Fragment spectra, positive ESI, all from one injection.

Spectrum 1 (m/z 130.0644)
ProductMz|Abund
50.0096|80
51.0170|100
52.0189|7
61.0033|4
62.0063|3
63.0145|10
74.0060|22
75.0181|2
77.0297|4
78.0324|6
Best ion formula, uncertain: C9H8N+. Some main peaks are unassigned, so the spectrum may be mixed. Elutes at 79 s.

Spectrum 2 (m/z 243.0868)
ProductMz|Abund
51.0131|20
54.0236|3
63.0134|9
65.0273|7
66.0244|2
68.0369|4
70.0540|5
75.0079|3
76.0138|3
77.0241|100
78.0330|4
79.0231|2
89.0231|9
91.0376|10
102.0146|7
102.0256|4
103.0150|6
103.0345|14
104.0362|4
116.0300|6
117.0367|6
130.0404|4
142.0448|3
C12H10N4O2, seen as [M+H]+; assigned to lumichrome, Cc1cc2nc3[nH]c(=O)[nH]c(=O)c3nc2cc1C. Likely class: Pteridines and derivatives. A better scan would help confirm this. Estimated probability 0.91. Elutes at 79 s.
Ranked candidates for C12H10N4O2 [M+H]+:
lumichrome, Cc1cc2nc3[nH]c(=O)[nH]c(=O)c3nc2cc1C 0.91
not listed 0.09

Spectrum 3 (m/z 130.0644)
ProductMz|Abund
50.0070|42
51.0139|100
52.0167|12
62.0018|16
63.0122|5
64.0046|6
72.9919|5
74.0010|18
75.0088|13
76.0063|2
The ion is C9H8N+. A better scan would help confirm this. Some main peaks are unassigned, so the spectrum may be mixed. Elutes at 80 s.

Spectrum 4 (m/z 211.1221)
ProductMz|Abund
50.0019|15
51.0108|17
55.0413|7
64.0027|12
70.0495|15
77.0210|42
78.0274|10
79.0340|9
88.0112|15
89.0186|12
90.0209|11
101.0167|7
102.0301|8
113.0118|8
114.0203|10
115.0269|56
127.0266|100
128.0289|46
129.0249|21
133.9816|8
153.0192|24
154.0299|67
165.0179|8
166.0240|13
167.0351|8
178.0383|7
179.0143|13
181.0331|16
Best ion formula, uncertain: C14H15N2+. A better scan would help confirm this. Some main peaks are unassigned, so the spectrum may be mixed. Elutes at 80 s.

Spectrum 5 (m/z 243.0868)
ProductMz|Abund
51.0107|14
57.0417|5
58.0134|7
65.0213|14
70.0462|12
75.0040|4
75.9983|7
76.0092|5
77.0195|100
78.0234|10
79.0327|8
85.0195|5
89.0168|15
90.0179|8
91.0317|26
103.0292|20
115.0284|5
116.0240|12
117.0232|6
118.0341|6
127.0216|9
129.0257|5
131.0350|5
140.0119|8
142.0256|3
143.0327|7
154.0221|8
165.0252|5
The ion is C12H11N4O2+. A better scan would help confirm this. Some main peaks are unassigned, so the spectrum may be mixed. Elutes at 80 s.

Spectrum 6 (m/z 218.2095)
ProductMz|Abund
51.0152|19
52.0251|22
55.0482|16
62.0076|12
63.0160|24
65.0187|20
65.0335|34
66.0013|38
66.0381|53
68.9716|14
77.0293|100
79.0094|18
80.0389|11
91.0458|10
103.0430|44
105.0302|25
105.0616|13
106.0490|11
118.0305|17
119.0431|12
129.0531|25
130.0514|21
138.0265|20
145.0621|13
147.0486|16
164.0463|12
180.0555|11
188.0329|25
Best ion formula, uncertain: C12H28NO2+. A better scan would help confirm this. Some main peaks are unassigned, so the spectrum may be mixed. Elutes at 81 s.

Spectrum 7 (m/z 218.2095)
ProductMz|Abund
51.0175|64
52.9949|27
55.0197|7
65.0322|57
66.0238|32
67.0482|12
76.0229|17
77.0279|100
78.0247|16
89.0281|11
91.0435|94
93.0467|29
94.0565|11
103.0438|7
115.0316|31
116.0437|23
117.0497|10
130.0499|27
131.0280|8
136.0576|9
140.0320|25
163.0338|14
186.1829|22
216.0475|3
Best ion formula, uncertain: C12H28NO2+. A better scan would help confirm this. Some main peaks are unassigned, so the spectrum may be mixed. Elutes at 82 s.

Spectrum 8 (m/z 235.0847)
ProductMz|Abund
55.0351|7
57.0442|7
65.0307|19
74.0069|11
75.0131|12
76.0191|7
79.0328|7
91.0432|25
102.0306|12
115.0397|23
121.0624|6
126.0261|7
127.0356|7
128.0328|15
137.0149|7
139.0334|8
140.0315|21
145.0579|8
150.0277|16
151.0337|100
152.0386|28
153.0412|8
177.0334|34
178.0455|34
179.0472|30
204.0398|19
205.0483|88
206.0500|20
The ion is C15H11N2O+. A better scan would help confirm this. Some main peaks are unassigned, so the spectrum may be mixed. Elutes at 83 s.

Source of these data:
Sample origin: Antarctic bacteria
Acquired on: Agilent QTOF
Preparation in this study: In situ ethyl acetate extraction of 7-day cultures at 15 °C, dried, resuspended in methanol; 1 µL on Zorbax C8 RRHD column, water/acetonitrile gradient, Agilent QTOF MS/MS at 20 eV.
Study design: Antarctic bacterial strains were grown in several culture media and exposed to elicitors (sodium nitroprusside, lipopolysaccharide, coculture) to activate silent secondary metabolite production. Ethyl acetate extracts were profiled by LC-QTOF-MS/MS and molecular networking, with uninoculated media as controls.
Treatment: sodium nitroprusside (SNP)
Medium: YES
Study: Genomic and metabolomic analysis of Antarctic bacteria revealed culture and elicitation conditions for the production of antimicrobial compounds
